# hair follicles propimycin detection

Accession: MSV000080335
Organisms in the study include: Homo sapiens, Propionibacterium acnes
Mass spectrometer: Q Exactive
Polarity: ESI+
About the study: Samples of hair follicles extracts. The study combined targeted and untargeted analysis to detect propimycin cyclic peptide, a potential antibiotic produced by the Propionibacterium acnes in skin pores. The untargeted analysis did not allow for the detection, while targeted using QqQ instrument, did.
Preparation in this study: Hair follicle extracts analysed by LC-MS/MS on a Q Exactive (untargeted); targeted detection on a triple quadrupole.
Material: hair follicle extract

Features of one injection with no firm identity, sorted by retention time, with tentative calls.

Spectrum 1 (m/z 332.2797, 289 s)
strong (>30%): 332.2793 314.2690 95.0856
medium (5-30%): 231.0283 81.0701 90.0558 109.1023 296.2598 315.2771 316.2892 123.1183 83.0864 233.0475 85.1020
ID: Ion C18H38NO4+, likely [M+H]+ of C18H37NO4; structure open.
Fragment ions: m/z 332.2793 precursor | m/z 314.2690 C18H36NO3+ loss of H2O | m/z 296.2598 C18H34NO2+ loss of 2 H2O | m/z 95.0856 C7H11+ | m/z 90.0558 C3H8NO2+ | m/z 85.1020 C6H13+ | m/z 83.0864 C6H11+ | m/z 81.0701 C6H9+

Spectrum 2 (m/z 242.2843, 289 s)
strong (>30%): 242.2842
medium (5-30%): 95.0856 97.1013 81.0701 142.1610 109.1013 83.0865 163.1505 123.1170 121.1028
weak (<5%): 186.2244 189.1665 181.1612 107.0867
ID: Ion formula C16H36N+; adduct and structure open. This scan alone may not settle the call.

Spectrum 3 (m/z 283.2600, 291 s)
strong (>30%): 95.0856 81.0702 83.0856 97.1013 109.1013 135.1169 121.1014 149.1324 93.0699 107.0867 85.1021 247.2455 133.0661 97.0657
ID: Low-mass fragments fit 83.0856 C6H11+, 81.0702 C6H9+.

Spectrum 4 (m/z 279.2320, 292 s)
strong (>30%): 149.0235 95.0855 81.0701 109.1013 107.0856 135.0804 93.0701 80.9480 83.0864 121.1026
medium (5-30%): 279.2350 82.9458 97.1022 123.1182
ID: Ion formula C18H31O2+; adduct and structure open. This scan alone may not settle the call.

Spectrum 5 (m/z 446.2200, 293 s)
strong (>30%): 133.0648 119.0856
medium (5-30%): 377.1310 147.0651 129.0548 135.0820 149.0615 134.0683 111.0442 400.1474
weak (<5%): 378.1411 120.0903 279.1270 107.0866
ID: Low-mass fragments fit 129.0548 C6H9O3+, 119.0856 C9H11+, 111.0442 C6H7O2+.

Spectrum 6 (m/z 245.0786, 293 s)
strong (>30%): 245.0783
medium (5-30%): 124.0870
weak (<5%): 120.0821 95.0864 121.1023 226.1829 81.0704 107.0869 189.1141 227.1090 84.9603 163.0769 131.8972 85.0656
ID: Low-mass fragments fit 95.0864 C7H11+, 81.0704 C6H9+.

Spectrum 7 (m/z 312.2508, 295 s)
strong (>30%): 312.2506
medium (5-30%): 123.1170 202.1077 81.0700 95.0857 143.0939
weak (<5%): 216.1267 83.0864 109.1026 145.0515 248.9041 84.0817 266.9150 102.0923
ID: Best ion formula, uncertain: C16H35NNaO3+. This ion alone may not settle the call.

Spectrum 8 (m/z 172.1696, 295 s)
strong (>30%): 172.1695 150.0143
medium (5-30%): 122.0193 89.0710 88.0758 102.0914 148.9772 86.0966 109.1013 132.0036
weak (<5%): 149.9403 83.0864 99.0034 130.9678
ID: Ion formula C10H22NO+; adduct and structure open.

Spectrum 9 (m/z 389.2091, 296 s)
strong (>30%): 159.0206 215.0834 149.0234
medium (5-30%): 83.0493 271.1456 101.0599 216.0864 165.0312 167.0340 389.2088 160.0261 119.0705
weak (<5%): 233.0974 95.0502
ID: Tentatively CC(C)(C)c1ccc(OP(O)OCC(CO)(CO)CO)c(C(C)(C)C)c1 (C19H33O6P, [M+H]+).
Fragment ions: m/z 389.2088 precursor | m/z 271.1456 C14H24O3P+ loss of C5H10O3 | m/z 215.0834 C10H16O3P+ loss of C9H18O3 | m/z 165.0312 C5H10O4P+ | m/z 159.0206 C6H8O3P+ | m/z 149.0234 C8H5O3+ | m/z 119.0705 C5H11O3+ | m/z 101.0599 C5H9O2+ | m/z 83.0493 C5H7O+
Possible structures for C19H33O6P [M+H]+ (probability): CC(C)(C)c1ccc(OP(O)OCC(CO)(CO)CO)c(C(C)(C)C)c1 (0.50) | not listed (0.50)

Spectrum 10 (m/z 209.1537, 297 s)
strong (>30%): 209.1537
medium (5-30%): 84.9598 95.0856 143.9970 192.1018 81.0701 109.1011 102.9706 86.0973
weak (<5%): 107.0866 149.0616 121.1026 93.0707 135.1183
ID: Low-mass fragments fit 109.1011 C8H13+, 95.0856 C7H11+, 93.0707 C7H9+, 86.0973 C5H12N+, 81.0701 C6H9+. Commonly read as 86.0973 (leucine or isoleucine immonium), though other structures fit.

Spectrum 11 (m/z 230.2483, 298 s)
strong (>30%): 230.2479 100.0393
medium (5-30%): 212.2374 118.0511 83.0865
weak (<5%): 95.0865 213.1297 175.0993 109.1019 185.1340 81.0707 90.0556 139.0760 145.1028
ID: Best ion formula, uncertain: C14H32NO+. May be an in-source fragment.

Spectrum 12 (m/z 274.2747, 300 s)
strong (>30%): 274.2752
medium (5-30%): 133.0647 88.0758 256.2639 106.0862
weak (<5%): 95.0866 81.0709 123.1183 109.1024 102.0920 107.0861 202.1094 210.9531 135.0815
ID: Ion formula C16H36NO2+; adduct and structure open.

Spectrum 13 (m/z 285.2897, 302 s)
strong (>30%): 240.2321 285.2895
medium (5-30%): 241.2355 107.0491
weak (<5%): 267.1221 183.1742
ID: Likely N-[3-(Dimethylamino)propyl]dodecanamide, CCCCCCCCCCCC(=O)NCCCN(C)C or a close isomer (C17H36N2O, [M+H]+).
Fragment ions: m/z 285.2895 precursor | m/z 240.2321 C15H30NO+ loss of C2H7N
Possible structures for C17H36N2O [M+H]+ (probability): N-[3-(Dimethylamino)propyl]dodecanamide, CCCCCCCCCCCC(=O)NCCCN(C)C (0.90) | not listed (0.10)

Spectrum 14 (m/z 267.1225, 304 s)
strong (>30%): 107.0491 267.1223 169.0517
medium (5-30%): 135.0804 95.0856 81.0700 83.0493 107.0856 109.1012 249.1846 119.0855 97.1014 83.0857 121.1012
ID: Best ion formula, uncertain: C14H19O5+.
Fragment ions: m/z 267.1223 precursor | m/z 135.0804 C9H11O+ loss of C5H8O4 | m/z 119.0855 C9H11+ loss of C5H8O5 | m/z 109.1012 C8H13+ loss of C6H6O5 | m/z 107.0856 C8H11+ loss of C6H8O5 | m/z 107.0491 C7H7O+ loss of C7H12O4 | m/z 97.1014 C7H13+ loss of C7H6O5 | m/z 95.0856 C7H11+ loss of C7H8O5 | m/z 83.0857 C6H11+ loss of C8H8O5 | m/z 83.0493 C5H7O+ loss of C9H12O4 | m/z 81.0700 C6H9+ loss of C8H10O5

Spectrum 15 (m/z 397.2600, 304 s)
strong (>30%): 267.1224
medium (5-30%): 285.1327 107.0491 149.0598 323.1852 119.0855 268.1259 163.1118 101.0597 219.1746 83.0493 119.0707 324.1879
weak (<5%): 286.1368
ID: Tentatively CC(C)(C)c1cc(CCC(=O)OCC(CO)(CO)CO)cc(C(C)(C)C)c1O (C22H36O6, [M+H]+).
Fragment ions: m/z 323.1852 C18H27O5+ loss of C4H10O | m/z 285.1327 C14H21O6+ loss of C8H16 | m/z 267.1224 C14H19O5+ loss of C8H18O | m/z 219.1746 C15H23O+ loss of C7H14O5 | m/z 163.1118 C11H15O+ | m/z 149.0598 C9H9O2+ | m/z 119.0855 C9H11+ | m/z 119.0707 C5H11O3+ | m/z 107.0491 C7H7O+ | m/z 101.0597 C5H9O2+ | m/z 83.0493 C5H7O+
Possible structures for C22H36O6 [M+H]+ (probability): CC(C)(C)c1cc(CCC(=O)OCC(CO)(CO)CO)cc(C(C)(C)C)c1O (0.70) | CC(C)(C)c1cc(CCC(=O)C(O)C(CO)(CO)CO)cc(C(C)(C)C)c1O (0.03) | not listed (0.27)

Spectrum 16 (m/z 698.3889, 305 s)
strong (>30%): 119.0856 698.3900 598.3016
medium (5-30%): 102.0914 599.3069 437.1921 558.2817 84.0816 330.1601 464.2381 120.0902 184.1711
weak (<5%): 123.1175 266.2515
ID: Low-mass fragments fit 119.0856 C9H11+, 84.0816 C5H10N+.

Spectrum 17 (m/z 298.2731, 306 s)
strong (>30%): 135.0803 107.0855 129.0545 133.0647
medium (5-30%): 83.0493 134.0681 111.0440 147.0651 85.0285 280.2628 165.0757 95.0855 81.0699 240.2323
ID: Ion formula C18H36NO2+; adduct and structure open. This scan alone may not settle the call.
Fragment ions: m/z 280.2628 C18H34NO+ loss of H2O | m/z 240.2323 C15H30NO+ loss of C3H6O | m/z 135.0803 C9H11O+ loss of C9H25NO | m/z 111.0440 C6H7O2+ loss of C12H29N | m/z 107.0855 C8H11+ loss of C10H25NO2 | m/z 95.0855 C7H11+ | m/z 85.0285 C4H5O2+ | m/z 83.0493 C5H7O+ | m/z 81.0699 C6H9+

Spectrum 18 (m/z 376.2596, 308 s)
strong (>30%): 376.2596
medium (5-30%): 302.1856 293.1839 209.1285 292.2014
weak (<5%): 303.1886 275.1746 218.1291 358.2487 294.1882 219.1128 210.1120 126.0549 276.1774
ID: [M+H]+ of C21H33N3O3, probably CC(C)(C)C(=O)Nc1cc(NC(=O)C(C)(C)C)cc(NC(=O)C(C)(C)C)c1.
Fragment ions: m/z 376.2596 precursor | m/z 358.2487 C21H32N3O2+ loss of H2O | m/z 302.1856 C17H24N3O2+ loss of C4H10O | m/z 292.2014 C16H26N3O2+ loss of C5H8O | m/z 275.1746 C16H23N2O2+ loss of C5H11NO | m/z 219.1128 C12H15N2O2+ loss of C9H19NO | m/z 218.1291 C12H16N3O+ loss of C9H18O2 | m/z 210.1120 C11H16NO3+ loss of C10H18N2 | m/z 209.1285 C11H17N2O2+ loss of C10H17NO | m/z 126.0549 C6H8NO2+
Possible structures for C21H33N3O3 [M+H]+ (probability): CC(C)(C)C(=O)Nc1cc(NC(=O)C(C)(C)C)cc(NC(=O)C(C)(C)C)c1 (0.75) | not listed (0.25)

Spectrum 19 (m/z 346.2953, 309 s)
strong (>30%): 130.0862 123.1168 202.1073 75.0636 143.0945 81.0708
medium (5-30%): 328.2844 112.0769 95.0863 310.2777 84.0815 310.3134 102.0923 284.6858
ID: Ion C19H40NO4+, likely [M+H]+ of C19H39NO4; structure open.
Fragment ions: m/z 328.2844 C19H38NO3+ loss of H2O | m/z 130.0862 C6H12NO2+ | m/z 102.0923 C5H12NO+ | m/z 95.0863 C7H11+ | m/z 84.0815 C5H10N+ | m/z 81.0708 C6H9+

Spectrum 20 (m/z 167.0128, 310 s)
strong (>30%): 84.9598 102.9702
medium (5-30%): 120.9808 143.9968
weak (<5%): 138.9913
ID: Likely inorganic or metal-containing ion.

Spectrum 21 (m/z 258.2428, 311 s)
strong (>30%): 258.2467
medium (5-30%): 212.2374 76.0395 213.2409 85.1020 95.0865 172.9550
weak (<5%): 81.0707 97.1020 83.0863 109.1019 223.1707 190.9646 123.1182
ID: Neutral losses: CH2O2 to 212.2374. Low-mass fragments fit 97.1020 C7H13+, 85.1020 C6H13+, 83.0863 C6H11+, 76.0395 C2H6NO2+.

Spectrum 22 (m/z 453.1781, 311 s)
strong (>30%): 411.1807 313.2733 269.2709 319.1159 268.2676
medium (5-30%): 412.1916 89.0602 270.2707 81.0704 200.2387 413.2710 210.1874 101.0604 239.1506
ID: Low-mass fragments fit 101.0604 C5H9O2+, 89.0602 C4H9O2+, 81.0704 C6H9+.

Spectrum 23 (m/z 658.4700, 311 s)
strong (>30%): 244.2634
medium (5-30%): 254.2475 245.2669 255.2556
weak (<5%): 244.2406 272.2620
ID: Formula candidates: C39H64NO7+ (score 0.15, explains 62%).

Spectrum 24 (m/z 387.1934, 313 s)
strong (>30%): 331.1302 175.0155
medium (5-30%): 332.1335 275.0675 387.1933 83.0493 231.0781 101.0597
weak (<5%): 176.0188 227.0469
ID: Best ion formula, uncertain: C19H32O6P+.
Fragment ions: m/z 387.1933 precursor | m/z 331.1302 C15H24O6P+ loss of C4H8 | m/z 275.0675 C11H16O6P+ loss of C8H16 | m/z 231.0781 C10H16O4P+ loss of C9H16O2 | m/z 227.0469 C10H12O4P+ loss of C9H20O2 | m/z 175.0155 C6H8O4P+ | m/z 101.0597 C5H9O2+ | m/z 83.0493 C5H7O+
Possible structures for C19H31O6P [M+H]+ (probability): CC(C)(C)c1ccc(OP2(=O)OCC(CO)(CO)CO2)c(C(C)(C)C)c1 (in silico) (0.18) | not listed (0.82)

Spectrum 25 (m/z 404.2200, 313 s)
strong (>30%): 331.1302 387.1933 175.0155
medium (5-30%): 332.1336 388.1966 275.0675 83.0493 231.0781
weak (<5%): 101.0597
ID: Likely metal adduct ion.

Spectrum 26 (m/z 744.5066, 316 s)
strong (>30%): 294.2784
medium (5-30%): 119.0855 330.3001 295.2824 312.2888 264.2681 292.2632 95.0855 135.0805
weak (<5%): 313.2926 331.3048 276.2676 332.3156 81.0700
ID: Low-mass fragments fit 119.0855 C9H11+, 95.0855 C7H11+. Formula candidates: C43H70NO9+ (score 0.26, explains 83%).

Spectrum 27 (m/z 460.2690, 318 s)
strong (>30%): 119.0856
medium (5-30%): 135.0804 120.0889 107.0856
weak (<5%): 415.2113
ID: Low-mass fragments fit 119.0856 C9H11+, 107.0856 C8H11+. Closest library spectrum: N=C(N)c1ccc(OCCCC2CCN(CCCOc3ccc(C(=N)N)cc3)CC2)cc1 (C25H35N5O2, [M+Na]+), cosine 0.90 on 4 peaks; too weak to name it.

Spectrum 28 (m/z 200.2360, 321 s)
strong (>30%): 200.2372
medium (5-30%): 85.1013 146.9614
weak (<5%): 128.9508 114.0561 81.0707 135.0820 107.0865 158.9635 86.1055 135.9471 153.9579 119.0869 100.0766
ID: Best ion formula, uncertain: C13H30N+.
Fragment ions: m/z 200.2372 precursor | m/z 85.1013 C6H13+ loss of C7H17N

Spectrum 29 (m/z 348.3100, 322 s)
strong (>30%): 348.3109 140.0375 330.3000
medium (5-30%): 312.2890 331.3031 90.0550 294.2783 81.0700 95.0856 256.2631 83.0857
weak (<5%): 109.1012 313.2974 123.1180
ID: Ion C19H42NO4+, likely [M+H]+ of C19H41NO4; structure open.
Fragment ions: m/z 348.3109 precursor | m/z 330.3000 C19H40NO3+ loss of H2O | m/z 312.2890 C19H38NO2+ loss of 2 H2O | m/z 294.2783 C19H36NO+ loss of 3 H2O | m/z 256.2631 C16H34NO+ loss of C3H8O3 | m/z 109.1012 C8H13+ | m/z 95.0856 C7H11+ | m/z 90.0550 C3H8NO2+ | m/z 83.0857 C6H11+ | m/z 81.0700 C6H9+
